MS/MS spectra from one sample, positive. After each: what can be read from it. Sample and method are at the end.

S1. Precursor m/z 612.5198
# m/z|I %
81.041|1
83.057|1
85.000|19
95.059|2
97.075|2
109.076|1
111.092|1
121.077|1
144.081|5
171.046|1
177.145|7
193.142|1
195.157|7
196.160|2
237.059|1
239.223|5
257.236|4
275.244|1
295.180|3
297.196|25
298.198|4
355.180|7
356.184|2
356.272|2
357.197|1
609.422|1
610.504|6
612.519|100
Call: Fragments with one fitting formula: 144.081 C10H10N+, 109.076 C6H9N2+. No formula scored well. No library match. RT = 550 s

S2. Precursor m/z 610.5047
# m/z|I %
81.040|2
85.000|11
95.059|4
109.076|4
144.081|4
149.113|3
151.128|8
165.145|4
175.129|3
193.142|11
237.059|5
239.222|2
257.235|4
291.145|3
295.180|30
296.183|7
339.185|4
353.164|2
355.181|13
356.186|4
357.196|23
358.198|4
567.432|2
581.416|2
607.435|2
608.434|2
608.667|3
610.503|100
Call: Fragments with one fitting formula: 144.081 C10H10N+, 109.076 C6H9N2+. No formula scored well. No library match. RT = 535 s

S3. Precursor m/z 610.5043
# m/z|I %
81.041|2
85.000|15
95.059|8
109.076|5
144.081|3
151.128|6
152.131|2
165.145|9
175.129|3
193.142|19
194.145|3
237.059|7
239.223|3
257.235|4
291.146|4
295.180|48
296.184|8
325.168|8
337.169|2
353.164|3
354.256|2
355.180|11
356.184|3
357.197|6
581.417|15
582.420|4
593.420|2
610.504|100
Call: Fragments with one fitting formula: 144.081 C10H10N+, 109.076 C6H9N2+. No formula scored well. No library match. RT = 537 s

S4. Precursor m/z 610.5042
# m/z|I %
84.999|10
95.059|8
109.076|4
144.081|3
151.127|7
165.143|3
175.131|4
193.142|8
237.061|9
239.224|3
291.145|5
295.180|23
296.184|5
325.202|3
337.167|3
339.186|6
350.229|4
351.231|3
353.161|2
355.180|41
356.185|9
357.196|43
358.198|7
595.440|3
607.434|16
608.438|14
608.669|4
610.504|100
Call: Fragments with one fitting formula: 144.081 C10H10N+, 109.076 C6H9N2+. No formula scored well. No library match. RT = 533 s

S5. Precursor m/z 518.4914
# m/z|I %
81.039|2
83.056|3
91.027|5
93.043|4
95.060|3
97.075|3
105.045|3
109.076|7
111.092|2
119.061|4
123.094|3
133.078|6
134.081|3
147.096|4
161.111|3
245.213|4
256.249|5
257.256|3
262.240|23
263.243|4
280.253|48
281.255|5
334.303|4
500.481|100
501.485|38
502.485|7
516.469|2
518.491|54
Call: Losses from the precursor: H2O to 500.481. Fragments with one fitting formula: 109.076 C6H9N2+. No formula scored well. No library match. RT = 537 s

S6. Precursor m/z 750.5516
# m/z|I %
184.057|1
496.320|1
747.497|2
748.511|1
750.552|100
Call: Ion formula probably C41H77NNaO9+. This ion alone may not settle the call. RT = 555 s

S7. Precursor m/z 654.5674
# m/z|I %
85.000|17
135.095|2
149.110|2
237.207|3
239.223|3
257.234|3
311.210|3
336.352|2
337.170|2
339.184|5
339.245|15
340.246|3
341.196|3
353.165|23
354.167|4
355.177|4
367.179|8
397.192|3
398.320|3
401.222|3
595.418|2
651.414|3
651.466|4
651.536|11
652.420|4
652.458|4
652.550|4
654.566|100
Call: No formula scored well. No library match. RT = 542 s

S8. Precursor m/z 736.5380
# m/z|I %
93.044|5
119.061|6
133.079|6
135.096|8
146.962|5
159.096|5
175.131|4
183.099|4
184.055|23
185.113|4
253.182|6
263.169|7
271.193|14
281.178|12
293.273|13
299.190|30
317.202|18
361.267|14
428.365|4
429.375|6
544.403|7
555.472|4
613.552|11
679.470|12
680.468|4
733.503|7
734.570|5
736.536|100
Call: Ion formula probably C40H75NNaO9+. This ion alone may not settle the call. RT = 544 s

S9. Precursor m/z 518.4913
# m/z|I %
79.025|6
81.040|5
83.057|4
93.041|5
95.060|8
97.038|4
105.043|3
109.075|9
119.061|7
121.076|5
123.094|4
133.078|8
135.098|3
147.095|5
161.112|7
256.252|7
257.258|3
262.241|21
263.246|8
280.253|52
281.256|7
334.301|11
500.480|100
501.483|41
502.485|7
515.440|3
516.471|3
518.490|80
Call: Losses from the precursor: H2O to 500.480. Fragments with one fitting formula: 121.076 C7H9N2+. No formula scored well. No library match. RT = 540 s

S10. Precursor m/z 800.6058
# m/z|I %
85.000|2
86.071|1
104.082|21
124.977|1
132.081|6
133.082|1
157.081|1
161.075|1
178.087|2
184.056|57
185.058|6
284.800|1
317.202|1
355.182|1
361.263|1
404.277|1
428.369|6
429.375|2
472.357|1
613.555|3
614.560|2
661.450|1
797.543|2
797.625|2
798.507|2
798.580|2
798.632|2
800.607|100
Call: Fragments with one fitting formula: 132.081 C9H10N+, 104.082 C3H10N3O+. No formula scored well. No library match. RT = 508 s

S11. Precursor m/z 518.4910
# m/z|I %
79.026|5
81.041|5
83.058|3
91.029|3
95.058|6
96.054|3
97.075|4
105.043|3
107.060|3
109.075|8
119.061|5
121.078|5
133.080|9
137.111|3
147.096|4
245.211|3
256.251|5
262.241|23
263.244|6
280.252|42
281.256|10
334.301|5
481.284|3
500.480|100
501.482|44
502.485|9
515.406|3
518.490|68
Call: Losses from the precursor: H2O to 500.480. Fragments with one fitting formula: 119.061 C7H7N2+. No formula scored well. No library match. RT = 536 s

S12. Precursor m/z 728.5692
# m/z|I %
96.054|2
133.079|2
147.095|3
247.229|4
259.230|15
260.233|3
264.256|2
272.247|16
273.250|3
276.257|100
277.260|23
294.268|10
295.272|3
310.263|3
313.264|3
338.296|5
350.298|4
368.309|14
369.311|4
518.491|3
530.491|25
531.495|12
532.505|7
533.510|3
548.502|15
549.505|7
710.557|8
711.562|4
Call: Ion formula probably C41H78NO9+. This scan alone may not settle the call. Much of the strong signal is not assigned to this ion. RT = 554 s

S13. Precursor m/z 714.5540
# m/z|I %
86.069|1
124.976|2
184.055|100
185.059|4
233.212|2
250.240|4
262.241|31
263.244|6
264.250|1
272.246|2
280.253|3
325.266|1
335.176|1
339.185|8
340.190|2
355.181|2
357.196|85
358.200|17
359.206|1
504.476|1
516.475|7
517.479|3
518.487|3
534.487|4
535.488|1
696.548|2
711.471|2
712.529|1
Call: Ion formula probably C40H76NO9+. This scan alone may not settle the call. Much of the strong signal is not assigned to this ion. RT = 543 s

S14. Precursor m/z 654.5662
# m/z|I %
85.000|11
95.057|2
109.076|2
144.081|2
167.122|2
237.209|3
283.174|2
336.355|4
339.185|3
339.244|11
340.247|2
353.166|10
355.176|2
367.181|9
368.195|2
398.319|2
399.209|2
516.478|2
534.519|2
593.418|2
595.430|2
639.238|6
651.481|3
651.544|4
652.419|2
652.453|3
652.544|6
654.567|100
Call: Fragments with one fitting formula: 144.081 C10H10N+, 109.076 C6H9N2+. No formula scored well. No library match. RT = 541 s

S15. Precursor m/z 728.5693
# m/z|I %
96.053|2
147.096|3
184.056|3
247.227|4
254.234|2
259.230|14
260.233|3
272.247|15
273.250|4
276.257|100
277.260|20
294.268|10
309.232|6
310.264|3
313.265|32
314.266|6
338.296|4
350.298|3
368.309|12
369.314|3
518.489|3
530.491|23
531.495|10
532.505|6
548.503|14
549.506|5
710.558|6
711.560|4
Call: Ion formula probably C41H78NO9+. This scan alone may not settle the call. Much of the strong signal is not assigned to this ion. RT = 556 s

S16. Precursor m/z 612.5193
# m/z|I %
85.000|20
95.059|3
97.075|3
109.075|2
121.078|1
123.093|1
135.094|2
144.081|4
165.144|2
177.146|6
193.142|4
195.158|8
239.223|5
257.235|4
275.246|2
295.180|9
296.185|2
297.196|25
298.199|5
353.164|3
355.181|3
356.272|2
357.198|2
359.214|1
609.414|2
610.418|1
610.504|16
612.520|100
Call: Fragments with one fitting formula: 144.081 C10H10N+, 109.075 C6H9N2+. No formula scored well. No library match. RT = 546 s

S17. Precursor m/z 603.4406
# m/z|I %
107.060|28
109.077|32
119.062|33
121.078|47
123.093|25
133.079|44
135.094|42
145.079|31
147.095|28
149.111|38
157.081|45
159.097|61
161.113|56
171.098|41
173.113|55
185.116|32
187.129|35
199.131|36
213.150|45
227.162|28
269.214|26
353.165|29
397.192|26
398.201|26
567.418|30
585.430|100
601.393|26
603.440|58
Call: Losses from the precursor: 2 H2O to 567.418. Fragments with one fitting formula: 107.060 C6H7N2+. No formula scored well. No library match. RT = 500 s

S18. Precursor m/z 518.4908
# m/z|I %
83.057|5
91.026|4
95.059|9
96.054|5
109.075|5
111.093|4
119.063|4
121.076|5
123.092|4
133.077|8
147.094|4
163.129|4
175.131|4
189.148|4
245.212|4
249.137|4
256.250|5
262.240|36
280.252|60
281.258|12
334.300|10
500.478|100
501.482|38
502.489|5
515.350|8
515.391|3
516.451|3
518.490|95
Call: Losses from the precursor: H2O to 500.478. Fragments with one fitting formula: 121.076 C7H9N2+. No formula scored well. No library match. RT = 542 s

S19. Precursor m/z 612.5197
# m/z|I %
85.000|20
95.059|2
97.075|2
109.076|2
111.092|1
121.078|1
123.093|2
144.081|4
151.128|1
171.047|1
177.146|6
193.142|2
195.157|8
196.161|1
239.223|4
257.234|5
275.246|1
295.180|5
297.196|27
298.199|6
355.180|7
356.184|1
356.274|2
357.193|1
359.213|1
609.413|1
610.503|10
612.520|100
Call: Fragments with one fitting formula: 144.081 C10H10N+, 109.076 C6H9N2+. No formula scored well. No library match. RT = 548 s

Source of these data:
Organism or sample type: Sarcophyton glaucum
Mass spectrometer: maXis
Extract: dichloromethane-methanol (1:1)
Setting: Wonder Channel
Strain: S. glaucum clade F
Material: soft coral crude extract
Method: C18 reverse phase, ESI positive, maXis
Latitude and longitude as deposited: 7.18 N, 134.36 E
Study: Sarcophyton coral samples from Palau
Keywords: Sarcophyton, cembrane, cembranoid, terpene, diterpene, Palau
